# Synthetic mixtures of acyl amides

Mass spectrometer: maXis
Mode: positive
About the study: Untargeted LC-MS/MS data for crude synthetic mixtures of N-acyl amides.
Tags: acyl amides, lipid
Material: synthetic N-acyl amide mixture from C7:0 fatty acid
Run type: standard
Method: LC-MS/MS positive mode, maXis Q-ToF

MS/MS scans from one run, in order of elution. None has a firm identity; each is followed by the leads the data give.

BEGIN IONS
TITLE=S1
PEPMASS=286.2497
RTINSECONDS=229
84.0828 7
85.1026 9
86.0604 11 C4H8NO+
112.1127 8 C7H14N+
113.0954 20 C7H13O+
157.1306 11
158.0959 7
170.1547 35 C10H20NO+
175.1139 6
184.1700 100 C11H22NO+
185.1722 15
241.2271 17 C14H29N2O+ (CH3NO lost)
245.1232 13
258.2568 12
268.2387 10 C15H30N3O+ (H2O lost)
269.2227 56 C15H29N2O2+ (NH3 lost)
270.2238 8
286.2510 15 precursor
END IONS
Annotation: Likely formula C15H31N3O2 ([M+H]+, ion C15H32N3O2+). Estimated probability 0.75.

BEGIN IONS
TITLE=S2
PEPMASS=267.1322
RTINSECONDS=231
138.0160 18 C4H5NNaO3+
145.1011 5 C11H13+
155.0430 100 C4H8N2NaO3+
250.1082 9
267.1308 30 precursor
END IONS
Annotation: Likely formula C11H20N2O4 ([M+Na]+, ion C11H20N2NaO4+). Estimated probability 0.74.

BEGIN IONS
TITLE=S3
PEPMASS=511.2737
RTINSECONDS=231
155.0426 22 C4H8N2NaO3+
243.1279 5
250.1066 12
267.1326 100 C11H20N2NaO4+
268.1351 16
END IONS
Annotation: Best ion formula, uncertain: C22H40N4NaO8+. Estimated probability 0.53.

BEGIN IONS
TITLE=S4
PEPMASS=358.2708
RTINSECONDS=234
84.0802 22 C5H10N+
100.0758 100 C5H10NO+
101.0593 7 C5H9O2+
130.0867 33 C6H12NO2+
131.0898 3
147.1139 12
183.1487 7 C10H19N2O+
184.1324 18 C10H18NO2+
185.1346 5
212.1658 11
228.1740 10 C16H22N+
229.1552 75 C11H21N2O3+
230.1623 11
246.1829 13
295.2388 18 C17H31N2O2+ (CH5NO2 lost)
296.2382 5
341.2441 4 C18H33N2O4+ (NH3 lost)
358.2711 20 precursor
END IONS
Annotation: Best ion formula, uncertain: C18H36N3O4+. Likely class: Carboxylic acids and derivatives. Estimated probability 0.64.

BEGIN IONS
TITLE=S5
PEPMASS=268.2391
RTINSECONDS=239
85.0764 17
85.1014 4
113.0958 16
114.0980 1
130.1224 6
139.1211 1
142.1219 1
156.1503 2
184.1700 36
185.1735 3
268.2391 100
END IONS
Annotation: Formula candidates: C15H30N3O+ 0.68. Assuming C15H30N3O+: peaks explained: 184.1700 C11H22NO+, 156.1503 C8H18N3+, 130.1224 C7H16NO+, 113.0958 C7H13O+, 85.1014 C6H13+, 85.0764 C4H9N2+. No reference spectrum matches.

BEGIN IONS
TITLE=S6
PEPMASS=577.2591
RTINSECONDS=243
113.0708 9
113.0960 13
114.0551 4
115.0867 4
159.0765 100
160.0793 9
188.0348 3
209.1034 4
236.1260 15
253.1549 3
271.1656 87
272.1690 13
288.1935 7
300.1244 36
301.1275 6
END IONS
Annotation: Small ions: 159.0765 C6H11N2O3+, 113.0960 C7H13O+, 113.0708 C5H9N2O+. No formula scored well. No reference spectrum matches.

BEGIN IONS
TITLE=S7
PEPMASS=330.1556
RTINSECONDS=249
114.0558 13 C5H8NO2+
120.0450 6 C7H6NO+
127.0375 9
130.0505 9 C5H8NO3+
136.0389 12 C7H6NO2+
137.0232 11 C7H5O3+
138.0550 58 C7H8NO2+
139.0379 15
139.0581 7
140.0345 65 C6H6NO3+
144.0662 11 C6H10NO3+
154.0499 40 C7H8NO3+
155.0336 17 C7H7O4+
164.0354 11
182.0444 39 C8H8NO4+
200.0556 100 C8H10NO5+
201.0465 7
218.0663 40 C8H12NO6+
END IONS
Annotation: Likely formula C15H23NO7 ([M+H]+, ion C15H24NO7+). Estimated probability 0.77.
Ranked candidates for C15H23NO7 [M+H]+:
34% CCC(CC)OC1OC(C(=O)O)=CC(OC(C)=O)C1NC(C)=O
12% CCC(CC)OC1OC2C(=O)OC(C1NC(C)=O)C2OC(C)=O
5% triethyl 3-ethyl-5-oxopyrrolidine-2,2,4-tricarboxylate, CCOC(=O)C1C(=O)NC(C(=O)OCC)(C(=O)OCC)C1CC
49% not listed

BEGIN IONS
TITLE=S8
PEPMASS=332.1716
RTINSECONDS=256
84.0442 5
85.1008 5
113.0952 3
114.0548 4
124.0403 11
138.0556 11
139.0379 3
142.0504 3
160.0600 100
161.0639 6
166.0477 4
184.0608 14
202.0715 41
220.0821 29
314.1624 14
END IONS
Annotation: Small ions: 85.1008 C6H13+, 84.0442 C4H6NO+. No formula scored well. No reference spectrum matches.

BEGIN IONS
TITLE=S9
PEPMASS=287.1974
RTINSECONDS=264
84.0810 20 C5H10N+
112.0757 100 C6H10NO+
113.0790 8
130.0856 8 C6H12NO2+
175.1083 12 C7H15N2O3+
END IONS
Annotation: Likely formula C14H26N2O4 ([M+H]+, ion C14H27N2O4+). Estimated probability 0.89.

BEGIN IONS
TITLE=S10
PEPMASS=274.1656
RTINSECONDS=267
98.0601 78 C5H8NO+
99.0626 6
116.0705 31 C5H10NO2+
144.0656 100 C6H10NO3+
145.0688 6
162.0760 28 C6H12NO4+
END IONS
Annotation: Likely formula C13H23NO5 ([M+H]+, ion C13H24NO5+). Likely class: Carboxylic acids and derivatives. Estimated probability 1.00.
Ranked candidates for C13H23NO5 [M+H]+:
11% aminoadipic-acid-C7:0, CCCCCCC(=O)NC(CCCC(=O)O)C(=O)O (in silico)
89% not listed

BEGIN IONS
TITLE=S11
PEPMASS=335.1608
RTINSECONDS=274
107.0496 4 C7H7O+
130.1207 4
132.0449 4 C8H6NO+
134.0601 4 C8H8NO+
135.0437 8 C8H7O2+
160.0387 5 C9H6NO2+
162.0548 100 C9H8NO2+
163.0584 7
179.0808 30 C9H11N2O2+
188.0340 10 C10H6NO3+
189.0363 3
206.0463 30
223.0732 3
291.1698 7 C16H23N2O3+ (CO2 lost)
END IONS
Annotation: Likely formula C17H22N2O5 ([M+H]+, ion C17H23N2O5+). Estimated probability 0.76.

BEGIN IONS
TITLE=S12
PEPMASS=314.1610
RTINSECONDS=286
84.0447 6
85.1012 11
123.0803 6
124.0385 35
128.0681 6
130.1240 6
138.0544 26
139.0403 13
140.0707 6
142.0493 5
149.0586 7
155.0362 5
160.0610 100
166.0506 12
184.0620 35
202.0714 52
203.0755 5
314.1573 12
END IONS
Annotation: Small ions: 160.0610 C6H10NO4+, 140.0707 C7H10NO2+, 123.0803 C8H11O+, 85.1012 C6H13+, 84.0447 C4H6NO+. No formula scored well. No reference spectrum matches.

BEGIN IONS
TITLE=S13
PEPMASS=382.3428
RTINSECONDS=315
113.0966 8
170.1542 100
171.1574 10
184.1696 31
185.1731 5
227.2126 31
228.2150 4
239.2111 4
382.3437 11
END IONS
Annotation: Small ions: 170.1542 C10H20NO+, 113.0966 C7H13O+. No formula scored well. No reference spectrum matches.

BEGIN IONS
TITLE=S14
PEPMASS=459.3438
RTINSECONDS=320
85.1013 6 C6H13+
113.0959 15 C7H13O+
118.0862 100 C5H12NO2+
119.0894 6
184.1699 22 C11H22NO+
212.1651 7 C12H22NO2+
230.1756 52 C12H24NO3+
231.1788 7
END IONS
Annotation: Best ion formula, uncertain: C24H47N2O6+. Estimated probability 0.74.

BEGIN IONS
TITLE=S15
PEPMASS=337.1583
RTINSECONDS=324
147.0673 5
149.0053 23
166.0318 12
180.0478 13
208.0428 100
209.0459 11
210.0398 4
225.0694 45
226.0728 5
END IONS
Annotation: Formula candidates: C17H25N2O3S+ 0.13. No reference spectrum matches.

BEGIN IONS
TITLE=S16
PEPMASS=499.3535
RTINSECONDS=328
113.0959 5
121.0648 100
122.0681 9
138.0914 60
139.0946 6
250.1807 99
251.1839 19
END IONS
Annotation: Possibly a dimer of the ion at 250.1807. Formula candidates: C30H47N2O4+ 0.51. The first would be C30H46N2O4 as [M+H]+. Assuming C30H47N2O4+: fragment formulas: 250.1807 C15H24NO2+, 138.0914 C8H12NO+, 121.0648 C8H9O+, 113.0959 C7H13O+. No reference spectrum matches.

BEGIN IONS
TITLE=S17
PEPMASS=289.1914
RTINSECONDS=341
118.0635 4
130.0660 9 C9H8N+
132.0451 8 C8H6NO+
132.0817 25 C9H10N+
142.0647 11 C10H8N+
148.0767 4
159.0919 53 C10H11N2+
160.0759 100 C10H10NO+
161.0782 9
177.1020 12 C10H13N2O+
242.2500 6
END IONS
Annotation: Likely formula C17H24N2O2 ([M+H]+, ion C17H25N2O2+). Estimated probability 0.90.

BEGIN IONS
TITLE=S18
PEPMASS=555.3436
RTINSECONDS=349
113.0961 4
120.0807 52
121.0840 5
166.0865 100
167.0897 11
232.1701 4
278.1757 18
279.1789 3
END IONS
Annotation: Small ions: 166.0865 C9H12NO2+, 120.0807 C8H10N+. Commonly read as 120.0807 (phenylalanine immonium), though other structures fit. No formula scored well. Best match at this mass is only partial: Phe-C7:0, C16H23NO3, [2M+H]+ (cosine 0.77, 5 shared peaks).

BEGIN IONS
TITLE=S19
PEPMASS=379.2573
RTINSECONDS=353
221.1628 34 C11H22N2NaO+
222.1470 39 C11H21NNaO2+
223.1512 4
249.1585 2
250.1434 4
267.1687 44 C12H24N2NaO3+
268.1715 8
369.2426 1
379.2574 100 precursor
END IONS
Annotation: Tentatively 2,5-bis(heptanoylamino)pentanoic acid, CCCCCCC(=O)NCCCC(NC(=O)CCCCCC)C(=O)O (C19H36N2O4, [M+Na]+). Estimated probability 0.65.
Ranked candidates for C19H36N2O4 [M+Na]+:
65% 2,5-bis(heptanoylamino)pentanoic acid, CCCCCCC(=O)NCCCC(NC(=O)CCCCCC)C(=O)O
35% not listed

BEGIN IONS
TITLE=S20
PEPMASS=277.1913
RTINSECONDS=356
94.0656 6 C6H8N+
106.0650 6 C7H8N+
113.0959 14 C7H13O+
120.0455 5
120.0820 29
121.0838 6
123.0788 4
130.0645 100 C9H8N+
130.1230 12 C7H16NO+
131.0675 8
136.0756 36 C8H10NO+
137.0776 6
148.0755 83 C9H10NO+
149.0798 9
179.1057 4
184.1318 8
234.9501 5
235.1709 6
END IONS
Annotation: Best ion formula, uncertain: C16H25N2O2+. Estimated probability 0.56.

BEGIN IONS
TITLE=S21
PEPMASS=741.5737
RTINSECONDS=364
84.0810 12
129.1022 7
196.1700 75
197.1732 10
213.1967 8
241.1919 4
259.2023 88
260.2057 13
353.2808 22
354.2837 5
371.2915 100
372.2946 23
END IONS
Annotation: Possibly a dimer of the ion at 371.2915. Small ions: 129.1022 C6H13N2O+, 84.0810 C5H10N+. No formula scored well. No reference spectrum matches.

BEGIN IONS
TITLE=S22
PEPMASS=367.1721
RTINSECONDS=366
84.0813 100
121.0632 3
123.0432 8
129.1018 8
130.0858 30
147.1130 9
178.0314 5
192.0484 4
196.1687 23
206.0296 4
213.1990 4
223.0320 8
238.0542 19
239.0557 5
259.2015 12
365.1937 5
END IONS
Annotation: Formula candidates: C14H27N2O9+ 0.52. The first would be C14H26N2O9 as [M+H]+. Assuming C14H27N2O9+: peaks explained: 147.1130 C6H15N2O2+, 130.0858 C6H12NO2+, 129.1018 C6H13N2O+, 84.0813 C5H10N+. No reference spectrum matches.

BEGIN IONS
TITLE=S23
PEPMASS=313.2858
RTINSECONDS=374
113.0962 13 C7H13O+
130.1228 3
184.1700 100 C11H22NO+
185.1736 12
201.1968 34 C11H25N2O+
202.1998 4
END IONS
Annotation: Tentatively N-[4-(heptanoylamino)butyl]heptanamide, CCCCCCC(=O)NCCCCNC(=O)CCCCCC (C18H36N2O2, [M+H]+). Estimated probability 0.65.
Ranked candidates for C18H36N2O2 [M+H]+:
65% N-[4-(heptanoylamino)butyl]heptanamide, CCCCCCC(=O)NCCCCNC(=O)CCCCCC
35% not listed

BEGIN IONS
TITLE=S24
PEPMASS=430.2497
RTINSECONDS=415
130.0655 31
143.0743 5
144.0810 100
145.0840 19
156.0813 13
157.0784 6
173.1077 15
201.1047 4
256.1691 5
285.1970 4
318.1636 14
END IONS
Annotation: Small ions: 173.1077 C11H13N2+, 156.0813 C11H10N+, 144.0810 C10H10N+, 130.0655 C9H8N+. Commonly read as 130.0655 (indole methylene), though other structures fit. No formula scored well. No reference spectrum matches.

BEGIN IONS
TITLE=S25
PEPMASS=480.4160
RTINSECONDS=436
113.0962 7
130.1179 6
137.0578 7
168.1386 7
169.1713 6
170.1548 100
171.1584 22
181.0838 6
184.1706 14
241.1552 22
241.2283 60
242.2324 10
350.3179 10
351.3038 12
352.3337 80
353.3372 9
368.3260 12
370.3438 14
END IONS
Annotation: Small ions: 168.1386 C10H18NO+, 113.0962 C7H13O+. No formula scored well. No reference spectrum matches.
